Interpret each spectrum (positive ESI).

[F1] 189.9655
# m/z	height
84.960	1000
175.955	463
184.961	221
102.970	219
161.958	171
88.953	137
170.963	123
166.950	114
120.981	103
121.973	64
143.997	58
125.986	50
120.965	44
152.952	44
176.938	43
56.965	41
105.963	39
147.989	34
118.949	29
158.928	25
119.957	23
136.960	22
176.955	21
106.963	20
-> Likely inorganic or metal-containing ion. Eluted at 371 s.

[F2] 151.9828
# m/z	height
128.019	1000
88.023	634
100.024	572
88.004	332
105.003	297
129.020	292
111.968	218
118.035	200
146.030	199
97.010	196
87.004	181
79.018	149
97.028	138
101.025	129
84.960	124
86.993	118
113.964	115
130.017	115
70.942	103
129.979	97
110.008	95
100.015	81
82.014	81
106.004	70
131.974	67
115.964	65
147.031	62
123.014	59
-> No formula scored well. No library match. Eluted at 373 s.

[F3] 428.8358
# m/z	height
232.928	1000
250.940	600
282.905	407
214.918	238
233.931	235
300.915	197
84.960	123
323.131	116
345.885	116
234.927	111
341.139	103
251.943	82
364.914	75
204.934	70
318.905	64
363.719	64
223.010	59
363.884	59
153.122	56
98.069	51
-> Likely inorganic or metal-containing ion. Eluted at 376 s.

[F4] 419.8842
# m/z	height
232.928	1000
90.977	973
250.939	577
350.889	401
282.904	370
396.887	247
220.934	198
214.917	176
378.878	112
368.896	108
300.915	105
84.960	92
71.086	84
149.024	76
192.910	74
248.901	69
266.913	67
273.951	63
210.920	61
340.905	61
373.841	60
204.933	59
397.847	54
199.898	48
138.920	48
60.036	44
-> Likely inorganic or metal-containing ion. Eluted at 377 s.

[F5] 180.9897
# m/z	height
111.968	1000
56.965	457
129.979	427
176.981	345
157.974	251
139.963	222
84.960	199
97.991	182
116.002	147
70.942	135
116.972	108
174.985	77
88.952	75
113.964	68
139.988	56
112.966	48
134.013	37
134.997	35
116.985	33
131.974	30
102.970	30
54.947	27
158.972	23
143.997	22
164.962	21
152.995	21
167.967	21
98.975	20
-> Likely inorganic or metal-containing ion. Eluted at 378 s.

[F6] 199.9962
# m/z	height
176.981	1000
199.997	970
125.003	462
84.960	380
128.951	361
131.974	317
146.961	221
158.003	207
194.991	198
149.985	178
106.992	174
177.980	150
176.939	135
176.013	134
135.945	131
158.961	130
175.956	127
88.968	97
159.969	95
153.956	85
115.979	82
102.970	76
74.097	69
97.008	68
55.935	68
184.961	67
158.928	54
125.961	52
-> Likely inorganic or metal-containing ion. This scan alone may not settle the call. Eluted at 381 s.

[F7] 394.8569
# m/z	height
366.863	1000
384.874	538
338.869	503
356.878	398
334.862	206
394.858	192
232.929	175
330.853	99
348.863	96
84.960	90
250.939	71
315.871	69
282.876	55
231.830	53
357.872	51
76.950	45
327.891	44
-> Likely inorganic or metal-containing ion. Eluted at 382 s.

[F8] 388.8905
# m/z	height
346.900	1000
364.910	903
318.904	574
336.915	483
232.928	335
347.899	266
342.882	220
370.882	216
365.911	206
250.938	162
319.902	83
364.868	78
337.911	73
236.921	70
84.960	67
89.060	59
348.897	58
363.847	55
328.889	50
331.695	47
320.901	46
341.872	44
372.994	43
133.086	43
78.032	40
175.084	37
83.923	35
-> Likely inorganic or metal-containing ion. Eluted at 384 s.

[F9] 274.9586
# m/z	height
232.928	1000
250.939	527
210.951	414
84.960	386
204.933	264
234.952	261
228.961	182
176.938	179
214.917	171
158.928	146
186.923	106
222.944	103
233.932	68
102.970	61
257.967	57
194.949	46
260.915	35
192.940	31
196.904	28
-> Likely inorganic or metal-containing ion. Eluted at 384 s.

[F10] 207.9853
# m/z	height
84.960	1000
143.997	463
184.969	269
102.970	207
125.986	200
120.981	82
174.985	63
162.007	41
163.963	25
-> Likely inorganic or metal-containing ion. Eluted at 385 s.

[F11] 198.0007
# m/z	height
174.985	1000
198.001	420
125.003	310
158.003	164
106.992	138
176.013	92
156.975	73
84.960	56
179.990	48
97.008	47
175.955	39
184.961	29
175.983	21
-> Likely inorganic or metal-containing ion. This scan alone may not settle the call. Eluted at 388 s.

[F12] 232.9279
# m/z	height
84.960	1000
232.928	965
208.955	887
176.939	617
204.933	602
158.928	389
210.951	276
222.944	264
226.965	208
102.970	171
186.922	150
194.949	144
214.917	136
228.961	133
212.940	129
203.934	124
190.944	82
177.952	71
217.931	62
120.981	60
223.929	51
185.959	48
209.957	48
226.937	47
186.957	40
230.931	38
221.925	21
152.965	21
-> Likely inorganic or metal-containing ion. Eluted at 388 s.

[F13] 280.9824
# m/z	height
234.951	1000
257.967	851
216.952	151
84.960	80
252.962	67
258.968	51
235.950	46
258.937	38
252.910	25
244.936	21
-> Likely inorganic or metal-containing ion. Eluted at 390 s.

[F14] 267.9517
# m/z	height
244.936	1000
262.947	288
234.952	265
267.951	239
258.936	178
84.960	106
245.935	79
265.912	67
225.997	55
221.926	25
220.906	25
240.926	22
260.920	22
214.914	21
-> Likely inorganic or metal-containing ion. Eluted at 391 s.

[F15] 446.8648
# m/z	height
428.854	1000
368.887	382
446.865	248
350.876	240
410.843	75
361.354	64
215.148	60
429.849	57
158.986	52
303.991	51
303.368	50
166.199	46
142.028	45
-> Likely inorganic or metal-containing ion. Eluted at 394 s.

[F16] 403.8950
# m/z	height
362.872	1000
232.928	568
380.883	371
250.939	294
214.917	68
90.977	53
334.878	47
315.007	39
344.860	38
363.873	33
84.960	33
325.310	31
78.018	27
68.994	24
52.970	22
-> Likely inorganic or metal-containing ion. Eluted at 397 s.

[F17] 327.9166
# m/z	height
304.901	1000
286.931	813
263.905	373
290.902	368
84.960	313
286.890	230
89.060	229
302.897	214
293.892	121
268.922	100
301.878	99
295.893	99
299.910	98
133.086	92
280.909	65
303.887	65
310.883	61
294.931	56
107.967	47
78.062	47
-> Likely inorganic or metal-containing ion. Eluted at 399 s.

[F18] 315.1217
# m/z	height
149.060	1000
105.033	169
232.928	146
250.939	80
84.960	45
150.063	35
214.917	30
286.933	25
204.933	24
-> Candidate ion formulas, none certain: C18H19O5+ (43% of fragment height). If right, neutral C18H18O5, [M+H]+. Assuming C18H19O5+: fragments: 149.060 C9H9O2+, 105.033 C7H5O+. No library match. Eluted at 404 s.

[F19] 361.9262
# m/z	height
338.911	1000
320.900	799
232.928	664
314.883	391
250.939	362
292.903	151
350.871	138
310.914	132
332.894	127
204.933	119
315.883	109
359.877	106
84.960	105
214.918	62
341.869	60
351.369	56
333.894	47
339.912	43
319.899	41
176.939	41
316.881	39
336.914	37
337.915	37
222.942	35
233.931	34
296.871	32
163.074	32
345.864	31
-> Likely inorganic or metal-containing ion. Eluted at 410 s.

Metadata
MS platform: Q Exactive
Study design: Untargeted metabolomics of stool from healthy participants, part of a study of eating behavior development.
This injection: method: C18 RP-UHPLC, Q Exactive, positive mode; run type: blank
Project: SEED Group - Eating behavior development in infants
